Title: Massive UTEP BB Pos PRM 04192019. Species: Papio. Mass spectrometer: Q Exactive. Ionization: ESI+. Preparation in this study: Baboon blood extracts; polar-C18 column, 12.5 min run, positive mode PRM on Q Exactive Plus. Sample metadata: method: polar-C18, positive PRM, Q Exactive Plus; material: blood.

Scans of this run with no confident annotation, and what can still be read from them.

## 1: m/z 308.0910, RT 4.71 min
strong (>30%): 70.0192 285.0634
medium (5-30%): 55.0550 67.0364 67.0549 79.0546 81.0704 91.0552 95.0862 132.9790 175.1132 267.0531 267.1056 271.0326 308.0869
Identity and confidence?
By mass alone: 95.0862 C7H11+, 91.0552 C7H7+, 81.0704 C6H9+, 79.0546 C6H7+, 67.0549 C5H7+, 55.0550 C4H7+. Formula: undetermined. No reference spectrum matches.

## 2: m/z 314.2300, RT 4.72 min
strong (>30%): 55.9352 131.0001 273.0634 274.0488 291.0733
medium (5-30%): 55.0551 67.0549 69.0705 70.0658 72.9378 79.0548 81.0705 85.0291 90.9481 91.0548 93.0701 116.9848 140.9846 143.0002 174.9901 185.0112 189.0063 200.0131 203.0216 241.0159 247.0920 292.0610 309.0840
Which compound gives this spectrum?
Best ion formula, uncertain: C17H32NO4+. This scan alone may not settle the call. Some main peaks are unassigned, so the spectrum may be mixed.

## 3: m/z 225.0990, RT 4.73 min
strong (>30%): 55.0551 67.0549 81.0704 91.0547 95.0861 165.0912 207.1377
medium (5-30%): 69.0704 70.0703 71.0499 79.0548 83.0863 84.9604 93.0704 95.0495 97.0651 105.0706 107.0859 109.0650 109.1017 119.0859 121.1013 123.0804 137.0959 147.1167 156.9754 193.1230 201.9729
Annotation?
By mass alone: 121.1013 C9H13+, 119.0859 C9H11+, 109.1017 C8H13+, 107.0859 C8H11+, 105.0706 C8H9+, 95.0861 C7H11+, 93.0704 C7H9+, 91.0547 C7H7+, 83.0863 C6H11+, 81.0704 C6H9+, 79.0548 C6H7+, 69.0704 C5H9+, 67.0549 C5H7+, 55.0551 C4H7+. Possible markers: 91.0547 (benzyl or tropylium). Formula: undetermined. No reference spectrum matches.

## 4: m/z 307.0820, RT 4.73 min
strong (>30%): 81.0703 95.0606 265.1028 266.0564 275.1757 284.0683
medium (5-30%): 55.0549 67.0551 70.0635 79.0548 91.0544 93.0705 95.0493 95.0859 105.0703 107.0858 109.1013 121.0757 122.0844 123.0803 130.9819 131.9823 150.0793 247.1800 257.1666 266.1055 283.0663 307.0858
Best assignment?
Best ion formula, uncertain: C16H11N4O3+. The call may need more than this one scan.

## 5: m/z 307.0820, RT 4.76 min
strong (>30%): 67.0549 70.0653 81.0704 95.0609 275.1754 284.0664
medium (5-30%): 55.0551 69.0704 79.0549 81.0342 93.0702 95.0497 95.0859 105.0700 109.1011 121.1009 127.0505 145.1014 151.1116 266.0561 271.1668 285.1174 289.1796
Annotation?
By mass alone: 145.1014 C11H13+, 105.0700 C8H9+, 95.0859 C7H11+, 95.0609 C5H7N2+, 93.0702 C7H9+, 81.0704 C6H9+, 79.0549 C6H7+, 70.0653 C4H8N+, 69.0704 C5H9+, 67.0549 C5H7+, 55.0551 C4H7+. Possible markers: 70.0653 (proline immonium). Formula: undetermined. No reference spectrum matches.

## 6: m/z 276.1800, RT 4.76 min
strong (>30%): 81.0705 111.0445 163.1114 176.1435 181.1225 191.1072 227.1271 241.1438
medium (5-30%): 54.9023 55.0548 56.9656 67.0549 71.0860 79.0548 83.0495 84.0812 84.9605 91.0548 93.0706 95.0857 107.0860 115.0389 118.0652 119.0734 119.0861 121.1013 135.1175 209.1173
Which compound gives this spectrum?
Best ion formula, uncertain: C13H26NO5+. This scan alone may not settle the call. Confidence 0.86.
Peak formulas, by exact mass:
m/z 55.0548 C4H7+
m/z 67.0549 C5H7+
m/z 71.0860 C5H11+
m/z 79.0548 C6H7+
m/z 81.0705 C6H9+
m/z 83.0495 C5H7O+
m/z 84.0812 C5H10N+
m/z 91.0548 C7H7+
m/z 93.0706 C7H9+
m/z 95.0857 C7H11+
m/z 107.0860 C8H11+
m/z 111.0445 C6H7O2+
m/z 115.0389 C5H7O3+
m/z 118.0652 C8H8N+
m/z 119.0861 C9H11+
m/z 121.1013 C9H13+
m/z 135.1175 C10H15+
m/z 163.1114 C11H15O+
m/z 176.1435 C12H18N+
m/z 181.1225 C11H17O2+ loss of C2H9NO3
m/z 191.1072 C12H15O2+ loss of CH11NO3
m/z 209.1173 C12H17O3+ loss of CH9NO2
m/z 227.1271 C12H19O4+ loss of CH7NO
m/z 241.1438 C13H21O4+ loss of H2O + NH3

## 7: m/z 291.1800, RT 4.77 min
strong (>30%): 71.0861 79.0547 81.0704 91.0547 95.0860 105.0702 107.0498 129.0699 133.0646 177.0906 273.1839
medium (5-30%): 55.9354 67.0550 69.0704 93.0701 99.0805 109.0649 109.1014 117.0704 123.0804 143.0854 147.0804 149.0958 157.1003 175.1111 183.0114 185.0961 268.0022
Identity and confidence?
Ion C14H27O6+, likely [M+H]+ of C14H26O6; structure open. This scan alone may not settle the call. Confidence 0.92.
Ranked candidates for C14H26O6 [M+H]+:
6-[2-(2-butoxyethoxy)ethoxy]-6-oxohexanoic acid, CCCCOCCOCCOC(=O)CCCCC(=O)O 0.42
other 0.58
Peak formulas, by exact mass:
m/z 67.0550 C5H7+
m/z 69.0704 C5H9+
m/z 71.0861 C5H11+
m/z 79.0547 C6H7+
m/z 81.0704 C6H9+
m/z 91.0547 C7H7+
m/z 93.0701 C7H9+
m/z 95.0860 C7H11+
m/z 99.0805 C6H11O+
m/z 105.0702 C8H9+
m/z 107.0498 C7H7O+
m/z 109.0649 C7H9O+
m/z 109.1014 C8H13+
m/z 117.0704 C9H9+
m/z 123.0804 C8H11O+
m/z 129.0699 C10H9+
m/z 133.0646 C9H9O+
m/z 143.0854 C11H11+
m/z 147.0804 C10H11O+
m/z 149.0958 C10H13O+
m/z 157.1003 C12H13+
m/z 175.1111 C12H15O+
m/z 177.0906 C11H13O2+

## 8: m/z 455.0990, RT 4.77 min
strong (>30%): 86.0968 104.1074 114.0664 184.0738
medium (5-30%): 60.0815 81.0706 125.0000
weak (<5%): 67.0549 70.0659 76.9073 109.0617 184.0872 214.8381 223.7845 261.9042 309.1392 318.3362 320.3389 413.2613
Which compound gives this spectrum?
By mass alone: 104.1074 C5H14NO+, 86.0968 C5H12N+, 81.0706 C6H9+, 60.0815 C3H10N+. Possible markers: 104.1074 (choline). Formula: undetermined. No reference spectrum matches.
